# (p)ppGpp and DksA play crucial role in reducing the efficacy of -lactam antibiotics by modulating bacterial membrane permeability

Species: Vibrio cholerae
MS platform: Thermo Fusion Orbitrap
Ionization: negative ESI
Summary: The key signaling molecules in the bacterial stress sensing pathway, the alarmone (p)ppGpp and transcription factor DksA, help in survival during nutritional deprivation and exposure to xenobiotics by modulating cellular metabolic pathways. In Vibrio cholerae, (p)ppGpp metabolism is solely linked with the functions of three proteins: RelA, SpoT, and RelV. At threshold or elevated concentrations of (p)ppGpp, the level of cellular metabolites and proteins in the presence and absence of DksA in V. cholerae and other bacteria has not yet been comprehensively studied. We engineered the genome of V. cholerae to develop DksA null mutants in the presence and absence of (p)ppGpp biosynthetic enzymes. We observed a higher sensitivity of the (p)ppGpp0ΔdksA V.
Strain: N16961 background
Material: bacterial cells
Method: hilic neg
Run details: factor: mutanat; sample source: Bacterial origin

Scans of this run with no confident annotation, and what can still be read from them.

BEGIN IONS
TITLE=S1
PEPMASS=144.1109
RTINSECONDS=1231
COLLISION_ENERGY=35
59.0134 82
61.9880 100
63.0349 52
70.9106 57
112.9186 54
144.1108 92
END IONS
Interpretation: Ion formula probably C8H15O2-. The selected precursor is its M+1 isotope peak.

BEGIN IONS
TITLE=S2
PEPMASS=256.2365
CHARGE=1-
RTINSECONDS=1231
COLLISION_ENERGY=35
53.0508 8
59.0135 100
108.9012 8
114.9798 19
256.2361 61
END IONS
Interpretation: The ion is C16H31O2-. The selected precursor is its M+1 isotope peak. Estimated probability 0.96.

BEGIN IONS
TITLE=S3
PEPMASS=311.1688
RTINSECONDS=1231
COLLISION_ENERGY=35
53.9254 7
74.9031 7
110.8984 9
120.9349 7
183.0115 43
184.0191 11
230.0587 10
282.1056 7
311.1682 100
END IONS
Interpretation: Ion C17H27O3S-, likely [M-H]- of C17H28O3S; structure open. Likely class: Benzene and substituted derivatives. A better scan would help confirm this. Estimated probability 0.93.
Candidates for C17H28O3S [M-H]-, with the chance of each: 4-undecan-3-ylbenzenesulfonic acid, CCCCCCCCC(CC)c1ccc(S(=O)(=O)O)cc1 (0.12); 4-undecan-6-ylbenzenesulfonic acid, CCCCCC(CCCCC)c1ccc(S(=O)(=O)O)cc1 (0.10); C11-LAS, CCCCCCC(CCCC)c1ccc(S(=O)(=O)O)cc1 (0.06); 4-undecan-2-ylbenzenesulfonic acid, CCCCCCCCCC(C)c1ccc(S(=O)(=O)O)cc1 (0.06); not listed (0.66)
Annotated peaks: m/z 311.1682 C17H27O3S- precursor; m/z 184.0191 C8H8O3S-•; m/z 183.0115 C8H7O3S- loss of C9H20

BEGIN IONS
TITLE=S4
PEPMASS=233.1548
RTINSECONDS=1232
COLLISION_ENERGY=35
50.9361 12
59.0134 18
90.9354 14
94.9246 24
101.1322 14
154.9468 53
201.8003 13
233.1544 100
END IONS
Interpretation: Ion formula probably C15H21O2-. A better scan would help confirm this.

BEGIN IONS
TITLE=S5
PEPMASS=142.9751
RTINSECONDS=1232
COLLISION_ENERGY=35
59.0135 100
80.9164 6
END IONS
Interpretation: Ion formula probably C2H4ClO5-. This ion alone may not settle the call. Estimated probability 0.73. The spectrum may be mixed.

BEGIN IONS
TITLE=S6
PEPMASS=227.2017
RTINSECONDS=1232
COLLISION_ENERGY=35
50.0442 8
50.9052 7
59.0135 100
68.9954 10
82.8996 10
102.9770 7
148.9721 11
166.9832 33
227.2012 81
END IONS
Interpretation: The ion is C14H27O2-. A better scan would help confirm this. Estimated probability 0.98.
Candidates for C14H28O2 [M-H]-, with the chance of each: Dodecyl acetate, CCCCCCCCCCCCOC(C)=O (0.22); not listed (0.78)
Annotated peaks: m/z 227.2012 C14H27O2- precursor; m/z 59.0135 C2H3O2- loss of C12H24

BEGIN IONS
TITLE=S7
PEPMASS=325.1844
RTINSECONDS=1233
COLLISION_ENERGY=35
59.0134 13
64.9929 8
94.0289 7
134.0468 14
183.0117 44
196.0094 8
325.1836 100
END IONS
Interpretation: Ion C18H29O3S-, likely [M-H]- of C18H30O3S; structure open. Likely class: Benzene and substituted derivatives. A better scan would help confirm this. Estimated probability 0.92.
Candidates for C18H30O3S [M-H]-, with the chance of each: 3-dodecan-3-ylbenzenesulfonic acid, CCCCCCCCCC(CC)c1cccc(S(=O)(=O)O)c1 (0.14); 4-dodecan-3-ylbenzenesulfonic acid, CCCCCCCCCC(CC)c1ccc(S(=O)(=O)O)cc1 (0.11); CCCCCCCCCCC(C)c1cccc(S(=O)(=O)O)c1 (in silico) (0.06); 4-dodecan-2-ylbenzenesulfonic acid, CCCCCCCCCCC(C)c1ccc(S(=O)(=O)O)cc1 (0.03); not listed (0.66)
Annotated peaks: m/z 325.1836 C18H29O3S- precursor; m/z 183.0117 C8H7O3S- loss of C10H22; m/z 59.0134 C2H3O2-

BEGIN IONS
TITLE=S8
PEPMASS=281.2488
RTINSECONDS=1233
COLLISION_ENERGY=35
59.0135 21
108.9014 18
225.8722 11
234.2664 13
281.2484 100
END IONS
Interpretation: Ion formula probably C18H33O2-.

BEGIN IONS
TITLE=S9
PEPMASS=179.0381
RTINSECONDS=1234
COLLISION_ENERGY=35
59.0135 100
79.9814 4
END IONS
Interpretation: Ion C6H11O4S-, likely [M-H]- of C6H12O4S; structure open. A better scan would help confirm this. Estimated probability 0.83.
Annotated peaks: m/z 59.0135 C2H3O2- loss of C4H8O2S

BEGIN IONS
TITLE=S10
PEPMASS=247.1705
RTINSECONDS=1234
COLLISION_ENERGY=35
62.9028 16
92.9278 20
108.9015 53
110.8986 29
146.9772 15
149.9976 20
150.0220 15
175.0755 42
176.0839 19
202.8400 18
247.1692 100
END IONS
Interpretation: Ion formula probably C16H23O2-. A better scan would help confirm this. Some main peaks are unassigned, so the spectrum may be mixed. The spectrum may be mixed.

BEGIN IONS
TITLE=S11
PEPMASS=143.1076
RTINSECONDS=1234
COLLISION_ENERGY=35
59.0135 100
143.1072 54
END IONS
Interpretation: Ion C8H15O2-, likely [M-H]- of C8H16O2; structure open. Estimated probability 0.79.
Candidates for C8H16O2 [M-H]-, with the chance of each: octanoate, CCCCCCCC(=O)O (0.33); Hexyl acetate, CCCCCCOC(C)=O (0.04); not listed (0.63)
Annotated peaks: m/z 143.1072 C8H15O2- precursor; m/z 59.0135 C2H3O2- loss of C6H12

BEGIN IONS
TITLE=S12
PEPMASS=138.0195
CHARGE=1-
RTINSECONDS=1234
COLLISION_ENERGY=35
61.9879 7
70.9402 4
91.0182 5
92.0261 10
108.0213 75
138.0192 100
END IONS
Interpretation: Ion C6H4NO3-, likely [M-H]- of C6H5NO3; structure open.

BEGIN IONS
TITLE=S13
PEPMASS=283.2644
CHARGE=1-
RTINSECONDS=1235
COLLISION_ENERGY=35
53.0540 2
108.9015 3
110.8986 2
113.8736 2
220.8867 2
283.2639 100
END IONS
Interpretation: Ion formula probably C18H35O2-. A better scan would help confirm this.

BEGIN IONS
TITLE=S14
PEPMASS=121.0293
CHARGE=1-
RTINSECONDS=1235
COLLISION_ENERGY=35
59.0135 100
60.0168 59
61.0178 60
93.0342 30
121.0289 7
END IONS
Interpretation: Ion C7H5O2-, likely [M-H]- of C7H6O2; structure open.

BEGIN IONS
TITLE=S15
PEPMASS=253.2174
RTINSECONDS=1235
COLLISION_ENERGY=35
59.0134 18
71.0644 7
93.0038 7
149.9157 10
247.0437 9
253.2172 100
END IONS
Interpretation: The ion is C16H29O2-. A better scan would help confirm this.
